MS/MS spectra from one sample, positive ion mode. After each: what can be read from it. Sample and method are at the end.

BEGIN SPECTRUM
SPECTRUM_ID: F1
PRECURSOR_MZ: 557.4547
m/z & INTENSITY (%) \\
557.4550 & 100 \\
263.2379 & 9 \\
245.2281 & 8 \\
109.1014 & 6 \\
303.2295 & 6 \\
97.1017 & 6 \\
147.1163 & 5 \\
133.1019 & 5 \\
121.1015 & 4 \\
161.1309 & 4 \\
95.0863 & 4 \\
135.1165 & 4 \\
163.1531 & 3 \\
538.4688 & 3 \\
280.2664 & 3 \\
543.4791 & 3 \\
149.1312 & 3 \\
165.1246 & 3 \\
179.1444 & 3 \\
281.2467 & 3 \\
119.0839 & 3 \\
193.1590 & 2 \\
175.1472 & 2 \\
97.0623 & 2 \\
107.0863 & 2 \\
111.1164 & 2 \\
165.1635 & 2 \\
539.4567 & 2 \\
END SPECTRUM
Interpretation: Low-mass fragments fit 165.1635 C12H21+, 147.1163 C11H15+, 135.1165 C10H15+, 133.1019 C10H13+, 121.1015 C9H13+, 111.1164 C8H15+, 109.1014 C8H13+, 107.0863 C8H11+, 97.1017 C7H13+, 95.0863 C7H11+. Formula: undetermined. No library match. tR 680 s.

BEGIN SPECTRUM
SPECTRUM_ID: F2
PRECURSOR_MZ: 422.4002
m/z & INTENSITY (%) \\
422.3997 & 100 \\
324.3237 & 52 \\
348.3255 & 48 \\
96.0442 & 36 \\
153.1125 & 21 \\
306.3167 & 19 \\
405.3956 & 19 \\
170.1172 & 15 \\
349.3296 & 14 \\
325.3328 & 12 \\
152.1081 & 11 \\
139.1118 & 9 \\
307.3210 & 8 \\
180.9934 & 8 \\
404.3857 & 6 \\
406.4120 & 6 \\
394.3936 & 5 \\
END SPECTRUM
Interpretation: Ion formula probably C27H52NO2+. tR 630 s.
Peaks:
- 96.0442 C5H6NO+
- 139.1118 C9H15O+
- 152.1081 C9H14NO+
- 170.1172 C9H16NO2+
- 306.3167 C21H40N+ (C6H12O2 lost)
- 348.3255 C23H42NO+ (C4H10O lost)
- 422.3997 precursor

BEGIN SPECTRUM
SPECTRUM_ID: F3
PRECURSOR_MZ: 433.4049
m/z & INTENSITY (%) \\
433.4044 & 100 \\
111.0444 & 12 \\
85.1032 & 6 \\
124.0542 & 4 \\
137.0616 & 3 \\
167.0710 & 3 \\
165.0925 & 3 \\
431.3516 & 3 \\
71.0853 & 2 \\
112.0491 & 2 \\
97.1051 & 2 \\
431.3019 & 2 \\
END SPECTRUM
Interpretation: Low-mass fragments fit 167.0710 C9H11O3+, 111.0444 C6H7O2+, 71.0853 C5H11+. Formula: undetermined. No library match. tR 662 s.

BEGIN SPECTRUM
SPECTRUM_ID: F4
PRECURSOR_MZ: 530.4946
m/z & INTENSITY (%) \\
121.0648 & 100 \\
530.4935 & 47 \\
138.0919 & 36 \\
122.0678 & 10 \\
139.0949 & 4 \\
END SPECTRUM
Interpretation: [M+H]+ of C35H63NO2; a weak lead is N-[2-(4-hydroxyphenyl)ethyl]heptacosanamide, CCCCCCCCCCCCCCCCCCCCCCCCCCC(=O)NCCc1ccc(O)cc1 or something close to it. Class: Phenols. tR 696 s.
Structure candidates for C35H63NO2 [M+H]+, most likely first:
- N-[2-(4-hydroxyphenyl)ethyl]heptacosanamide, CCCCCCCCCCCCCCCCCCCCCCCCCCC(=O)NCCc1ccc(O)cc1: 0.53
- not listed: 0.47
Peaks:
- 121.0648 C8H9O+
- 138.0919 C8H12NO+
- 530.4935 precursor

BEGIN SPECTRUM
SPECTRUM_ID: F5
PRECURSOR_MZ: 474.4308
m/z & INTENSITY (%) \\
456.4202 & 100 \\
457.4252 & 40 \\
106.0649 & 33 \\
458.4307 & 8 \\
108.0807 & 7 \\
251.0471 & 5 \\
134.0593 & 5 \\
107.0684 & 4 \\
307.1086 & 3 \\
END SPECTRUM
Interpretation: Likely formula C31H55NO2 ([M+H]+, ion C31H56NO2+). tR 669 s.
Peaks:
- 106.0649 C7H8N+
- 108.0807 C7H10N+
- 134.0593 C8H8NO+
- 456.4202 C31H54NO+ (H2O lost)

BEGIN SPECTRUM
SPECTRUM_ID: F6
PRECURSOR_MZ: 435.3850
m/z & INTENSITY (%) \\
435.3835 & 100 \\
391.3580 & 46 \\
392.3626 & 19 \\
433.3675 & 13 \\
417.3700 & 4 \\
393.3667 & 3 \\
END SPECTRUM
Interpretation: Ion formula probably C28H51O3+. tR 621 s.
Peaks:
- 391.3580 C26H47O2+ (C2H4O lost)
- 435.3835 precursor

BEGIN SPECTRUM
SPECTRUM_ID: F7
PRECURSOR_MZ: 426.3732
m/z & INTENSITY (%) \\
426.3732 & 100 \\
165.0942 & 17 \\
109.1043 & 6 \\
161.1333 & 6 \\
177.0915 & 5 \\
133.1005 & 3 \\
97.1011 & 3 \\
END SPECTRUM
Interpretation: Low-mass fragments fit 161.1333 C12H17+, 133.1005 C10H13+, 97.1011 C7H13+. Formula: undetermined. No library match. tR 657 s.

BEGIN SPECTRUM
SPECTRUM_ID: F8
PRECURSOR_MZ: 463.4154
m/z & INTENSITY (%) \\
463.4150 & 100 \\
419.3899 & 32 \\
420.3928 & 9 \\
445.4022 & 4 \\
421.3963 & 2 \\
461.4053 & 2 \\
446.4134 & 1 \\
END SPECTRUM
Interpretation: Formula candidates: C30H55O3+ (score 0.88, explains 47%). Top candidate: [M+H]+ of C30H54O3. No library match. tR 658 s.

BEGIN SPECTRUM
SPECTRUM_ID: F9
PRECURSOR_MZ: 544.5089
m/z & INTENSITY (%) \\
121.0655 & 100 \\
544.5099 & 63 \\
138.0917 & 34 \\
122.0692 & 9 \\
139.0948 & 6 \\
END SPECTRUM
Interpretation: [M+H]+ of C36H65NO2; a weak lead is N-[2-(4-hydroxyphenyl)ethyl]octacosanamide, CCCCCCCCCCCCCCCCCCCCCCCCCCCC(=O)NCCc1ccc(O)cc1 or something close to it. Class: Phenols. tR 717 s.
Structure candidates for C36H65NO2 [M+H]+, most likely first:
- N-[2-(4-hydroxyphenyl)ethyl]octacosanamide, CCCCCCCCCCCCCCCCCCCCCCCCCCCC(=O)NCCc1ccc(O)cc1: 0.56
- not listed: 0.44
Peaks:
- 121.0655 C8H9O+
- 138.0917 C8H12NO+
- 544.5099 precursor

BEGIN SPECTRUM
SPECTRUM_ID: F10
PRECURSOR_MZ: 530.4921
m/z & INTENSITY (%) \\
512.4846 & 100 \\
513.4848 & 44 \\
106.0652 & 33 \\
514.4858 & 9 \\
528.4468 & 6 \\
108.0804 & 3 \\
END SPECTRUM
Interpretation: Likely formula C35H63NO2 ([M+H]+, ion C35H64NO2+). tR 751 s.
Peaks:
- 106.0652 C7H8N+
- 512.4846 C35H62NO+ (H2O lost)

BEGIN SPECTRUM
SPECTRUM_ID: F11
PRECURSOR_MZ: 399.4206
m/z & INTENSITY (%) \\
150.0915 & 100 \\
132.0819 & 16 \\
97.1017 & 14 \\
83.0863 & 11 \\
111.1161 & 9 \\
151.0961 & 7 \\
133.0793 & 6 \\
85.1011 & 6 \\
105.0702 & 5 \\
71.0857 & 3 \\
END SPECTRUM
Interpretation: Composition C26H55O2+; not identified further. A better scan would help confirm this. Much of the strong signal is not assigned to this ion. tR 632 s.

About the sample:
Source given for the study: food metagenome
Instrument: maXis
Study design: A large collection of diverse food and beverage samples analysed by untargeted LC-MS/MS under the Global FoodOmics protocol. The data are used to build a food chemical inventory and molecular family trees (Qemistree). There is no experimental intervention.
Run details: material: golden quinoa pilaf
Dataset: GFOP - subsets - Qemistree
Tags: food, global foodomics
Accession: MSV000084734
